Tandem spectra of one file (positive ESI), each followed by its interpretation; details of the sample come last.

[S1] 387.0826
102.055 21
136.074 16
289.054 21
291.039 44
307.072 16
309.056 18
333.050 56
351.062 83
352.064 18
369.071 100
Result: C18H15N2O8+; most likely C18H14N2O8 as [M+H]+. No structure assigned. A better scan would help confirm this. Confidence 0.71. Elutes at 1.4 min.

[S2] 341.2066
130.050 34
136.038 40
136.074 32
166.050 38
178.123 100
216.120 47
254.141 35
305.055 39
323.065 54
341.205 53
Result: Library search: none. No confident formula. Low-mass fragments fit 130.050 C5H8NO3+. Elutes at 0.9 min.

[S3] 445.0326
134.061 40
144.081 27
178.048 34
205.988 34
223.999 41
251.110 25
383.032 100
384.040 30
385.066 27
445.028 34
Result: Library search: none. Formula candidates: C20H14FN2O5S2+ (82% of fragment height). Low-mass fragments fit 144.081 C10H10N+. Elutes at 1.6 min.

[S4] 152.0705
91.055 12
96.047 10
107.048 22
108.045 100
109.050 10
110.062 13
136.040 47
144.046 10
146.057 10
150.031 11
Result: C8H10NO2+; most likely C8H9NO2 as [M+H]+. No structure assigned. Confidence 0.86. Elutes at 2.0 min.

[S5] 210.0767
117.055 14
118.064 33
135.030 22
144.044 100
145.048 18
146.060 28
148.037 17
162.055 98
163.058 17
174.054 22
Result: C10H12NO4+; most likely C10H11NO4 as [M+H]+. No structure assigned. Confidence 0.74. Elutes at 1.0 min.

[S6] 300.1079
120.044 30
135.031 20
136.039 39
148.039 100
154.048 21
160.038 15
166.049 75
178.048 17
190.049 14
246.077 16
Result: C13H18NO7+; most likely C13H17NO7 as [M+H]+. No structure assigned. Confidence 0.81. Elutes at 1.3 min.

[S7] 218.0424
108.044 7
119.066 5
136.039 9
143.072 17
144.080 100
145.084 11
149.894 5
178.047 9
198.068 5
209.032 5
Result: Composition C9H9NNaO4+; not identified further. This ion alone may not settle the call. Some main peaks are unassigned, so the spectrum may be mixed. Elutes at 2.1 min.

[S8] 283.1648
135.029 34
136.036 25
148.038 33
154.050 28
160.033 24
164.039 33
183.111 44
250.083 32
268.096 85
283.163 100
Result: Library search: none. No confident formula. Low-mass fragments fit 154.050 C7H8NO3+. Elutes at 1.3 min.

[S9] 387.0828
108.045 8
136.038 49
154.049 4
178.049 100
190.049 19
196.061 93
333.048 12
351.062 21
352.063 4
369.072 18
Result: Ion formula probably C18H15N2O8+. A better scan would help confirm this. Confidence 0.61. Elutes at 1.6 min.

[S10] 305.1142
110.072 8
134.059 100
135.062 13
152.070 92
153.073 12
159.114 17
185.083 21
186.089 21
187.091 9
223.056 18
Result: C15H17N2O5+; most likely C15H16N2O5 as [M+H]+. No structure assigned. A better scan would help confirm this. Confidence 0.84. Elutes at 0.9 min.

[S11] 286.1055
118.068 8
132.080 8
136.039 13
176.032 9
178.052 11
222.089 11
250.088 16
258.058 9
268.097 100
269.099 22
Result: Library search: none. Formula candidates: C16H16NO4+ (43% of fragment height). The first would be C16H15NO4 as [M+H]+. Mass differences fit CH2O2 + H2O to 222.089. Low-mass fragments fit 132.080 C9H10N+. Elutes at 1.6 min.

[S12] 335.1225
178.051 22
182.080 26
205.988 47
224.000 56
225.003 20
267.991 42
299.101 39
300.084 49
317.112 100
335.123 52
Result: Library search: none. No confident formula. Mass differences fit H2O to 317.112, H2O + NH3 to 300.084, 2 H2O to 299.101. Elutes at 2.2 min.

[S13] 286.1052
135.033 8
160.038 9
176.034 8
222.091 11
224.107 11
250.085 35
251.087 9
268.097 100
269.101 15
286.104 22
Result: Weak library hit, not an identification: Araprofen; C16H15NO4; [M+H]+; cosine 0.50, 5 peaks. Formula candidates: C8H20N3O6S+ (73% of fragment height). Mass differences fit 2 H2O to 250.085. Elutes at 1.7 min.

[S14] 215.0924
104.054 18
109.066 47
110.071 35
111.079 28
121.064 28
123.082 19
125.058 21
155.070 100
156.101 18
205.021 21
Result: Ion formula probably C10H15O5+. Some main peaks are unassigned, so the spectrum may be mixed. Elutes at 1.2 min.

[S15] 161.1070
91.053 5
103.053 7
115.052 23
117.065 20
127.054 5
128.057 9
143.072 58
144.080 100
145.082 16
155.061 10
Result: [M+H]+ of C10H12N2, probably Tryptamine, NCCc1c[nH]c2ccccc12. Confidence 0.82. Elutes at 1.5 min.
Structure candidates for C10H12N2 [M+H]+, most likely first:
Tryptamine, NCCc1c[nH]c2ccccc12 (82%)
none of these (18%)

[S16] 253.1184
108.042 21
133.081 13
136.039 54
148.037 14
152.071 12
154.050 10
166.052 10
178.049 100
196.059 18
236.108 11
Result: Peaks explained: 178.049 C9H8NO3+, 136.039 C7H6NO2+. C12H17N2O4+; most likely C12H16N2O4 as [M+H]+. No structure assigned. Confidence 0.75. Elutes at 1.8 min.

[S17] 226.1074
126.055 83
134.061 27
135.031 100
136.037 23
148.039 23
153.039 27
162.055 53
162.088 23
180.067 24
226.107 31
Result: C11H16NO4+; most likely C11H15NO4 as [M+H]+. No structure assigned. Confidence 0.79. Elutes at 0.8 min.

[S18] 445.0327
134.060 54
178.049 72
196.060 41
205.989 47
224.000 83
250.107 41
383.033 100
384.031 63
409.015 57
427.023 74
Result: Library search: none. Formula candidates: C14H18N2NaO9S2+ (96% of fragment height). Mass differences fit H2O to 427.023. Elutes at 2.1 min.

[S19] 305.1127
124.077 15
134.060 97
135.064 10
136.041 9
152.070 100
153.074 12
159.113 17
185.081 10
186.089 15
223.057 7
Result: C15H17N2O5+; most likely C15H16N2O5 as [M+H]+. No structure assigned. A better scan would help confirm this. Confidence 0.80. Elutes at 0.9 min.

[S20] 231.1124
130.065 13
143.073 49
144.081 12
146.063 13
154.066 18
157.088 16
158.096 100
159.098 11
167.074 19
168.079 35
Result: Assigned ions: 158.096 C11H12N+, 154.066 C11H8N+, 130.065 C9H8N+. [M+H]+ of C13H14N2O2, probably Tetrahydroharman-3-carboxylic acid, CC1NC(C(=O)O)Cc2c1[nH]c1ccccc21. Confidence 0.72. Elutes at 2.2 min.
Structure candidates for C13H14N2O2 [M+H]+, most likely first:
Tetrahydroharman-3-carboxylic acid, CC1NC(C(=O)O)Cc2c1[nH]c1ccccc21 (72%)
CC1c2c([nH]c3ccccc23)CNC1C(=O)O (4%)
none of these (24%)

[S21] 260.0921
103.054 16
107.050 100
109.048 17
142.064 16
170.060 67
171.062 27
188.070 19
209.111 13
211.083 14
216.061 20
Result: Peaks explained: 188.070 C11H10NO2+, 170.060 C11H8NO+, 107.050 C7H7O+. C14H14NO4+; most likely C14H13NO4 as [M+H]+. No structure assigned. Confidence 0.73. Elutes at 2.2 min.

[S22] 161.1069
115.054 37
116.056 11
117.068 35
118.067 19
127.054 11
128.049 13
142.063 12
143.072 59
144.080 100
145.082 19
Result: Peaks explained: 144.080 C10H10N+, 115.054 C9H7+. [M+H]+ of C10H12N2, probably Tryptamine, NCCc1c[nH]c2ccccc12. Confidence 0.81. Elutes at 1.5 min.
Structure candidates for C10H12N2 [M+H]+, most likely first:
Tryptamine, NCCc1c[nH]c2ccccc12 (81%)
none of these (19%)

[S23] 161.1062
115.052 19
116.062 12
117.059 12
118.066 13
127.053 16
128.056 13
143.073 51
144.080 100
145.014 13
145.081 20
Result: Assigned ions: 144.080 C10H10N+, 118.066 C8H8N+. [M+H]+ of C10H12N2, probably Tryptamine, NCCc1c[nH]c2ccccc12. Confidence 0.78. Elutes at 1.2 min.
Structure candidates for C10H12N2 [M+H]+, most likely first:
Tryptamine, NCCc1c[nH]c2ccccc12 (78%)
none of these (22%)

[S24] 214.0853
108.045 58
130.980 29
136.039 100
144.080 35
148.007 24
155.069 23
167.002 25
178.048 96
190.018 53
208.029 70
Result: Ion formula probably C13H12NO2+. A better scan would help confirm this. Some main peaks are unassigned, so the spectrum may be mixed. Elutes at 2.1 min.

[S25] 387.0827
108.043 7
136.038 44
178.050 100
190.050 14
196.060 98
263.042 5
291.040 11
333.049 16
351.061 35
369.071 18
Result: C18H15N2O8+; most likely C18H14N2O8 as [M+H]+. No structure assigned. A better scan would help confirm this. Confidence 0.74. Elutes at 1.6 min.

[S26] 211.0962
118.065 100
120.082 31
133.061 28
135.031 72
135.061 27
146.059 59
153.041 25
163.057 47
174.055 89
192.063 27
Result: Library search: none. No confident formula. Low-mass fragments fit 118.065 C8H8N+. Elutes at 1.0 min.

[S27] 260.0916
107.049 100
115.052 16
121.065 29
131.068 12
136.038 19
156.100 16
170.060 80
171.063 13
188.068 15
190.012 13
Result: C14H14NO4+; most likely C14H13NO4 as [M+H]+. No structure assigned. Confidence 0.77. Elutes at 2.2 min.

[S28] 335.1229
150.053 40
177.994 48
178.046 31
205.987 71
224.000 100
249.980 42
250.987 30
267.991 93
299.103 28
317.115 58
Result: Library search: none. No confident formula. Mass differences fit 2 H2O to 299.103. Elutes at 1.9 min.

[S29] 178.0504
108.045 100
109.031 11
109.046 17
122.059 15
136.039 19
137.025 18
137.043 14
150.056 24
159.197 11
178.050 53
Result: Fragments: 136.039 C7H6NO2+, 122.059 C7H8NO+, 108.045 C6H6NO+. Composition C9H8NO3+; not identified further. Confidence 0.99. Elutes at 2.1 min.
Structure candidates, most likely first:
N-Acetyl Mesalazine, CC(=O)Nc1ccc(O)c(C(=O)O)c1 as [M+H-H2O]+ (25%)
4-(furan-3-ylmethylidene)-2-methyl-1,3-oxazol-5-one, CC1=NC(=Cc2ccoc2)C(=O)O1 as [M+H]+ (3%)
none of these (72%)

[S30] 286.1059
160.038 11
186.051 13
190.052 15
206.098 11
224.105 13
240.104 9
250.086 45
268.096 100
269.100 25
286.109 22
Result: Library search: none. Formula candidates: C16H16NO4+ (48% of fragment height). The first would be C16H15NO4 as [M+H]+. If C16H16NO4+: fragments: 268.096 C16H14NO3+, 250.086 C16H12NO2+, 224.105 C15H14NO+, 160.038 C9H6NO2+. Mass differences fit H2O to 268.096. Elutes at 1.7 min.

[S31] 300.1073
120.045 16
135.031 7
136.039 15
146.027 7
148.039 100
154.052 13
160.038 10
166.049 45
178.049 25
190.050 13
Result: C13H18NO7+; most likely C13H17NO7 as [M+H]+. No structure assigned. Confidence 0.82. Elutes at 1.4 min.

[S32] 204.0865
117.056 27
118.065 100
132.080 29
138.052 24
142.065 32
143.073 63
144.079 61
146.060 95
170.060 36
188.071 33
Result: Ion formula probably C8H14NO5+. The call may need more than this one scan. Some main peaks are unassigned, so the spectrum may be mixed. Elutes at 0.9 min.

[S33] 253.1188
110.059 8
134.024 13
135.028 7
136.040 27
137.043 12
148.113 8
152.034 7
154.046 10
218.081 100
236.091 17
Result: Fragment formulas: 236.091 C12H14NO4+, 218.081 C12H12NO3+, 136.040 C7H6NO2+. Tentatively 5-(5-aminopentanoylamino)-2-hydroxybenzoic acid, NCCCCC(=O)Nc1ccc(O)c(C(=O)O)c1 (C12H16N2O4, [M+H]+). Confidence 0.64. Elutes at 0.7 min.
Structure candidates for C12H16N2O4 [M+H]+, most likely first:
5-(5-aminopentanoylamino)-2-hydroxybenzoic acid, NCCCCC(=O)Nc1ccc(O)c(C(=O)O)c1 (64%)
5-(4-aminopentanoylamino)-2-hydroxybenzoic acid, CC(N)CCC(=O)Nc1ccc(O)c(C(=O)O)c1 (6%)
none of these (30%)

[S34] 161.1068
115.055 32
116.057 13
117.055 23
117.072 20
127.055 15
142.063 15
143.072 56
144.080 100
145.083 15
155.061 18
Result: Ion formula probably C10H13N2+. A better scan would help confirm this. Confidence 0.78. Elutes at 1.3 min.
Structure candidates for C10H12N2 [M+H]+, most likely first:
Tryptamine, NCCc1c[nH]c2ccccc12 (7%)
Anatabine, C1=CCC(c2cccnc2)NC1 (3%)
none of these (90%)

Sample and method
Organism: Homo sapiens
Mass spectrometer: maXis
Study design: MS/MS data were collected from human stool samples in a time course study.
Method: maXis instrument, MS/MS
Material: stool
Study: Human Stool Study from Human Stool
MassIVE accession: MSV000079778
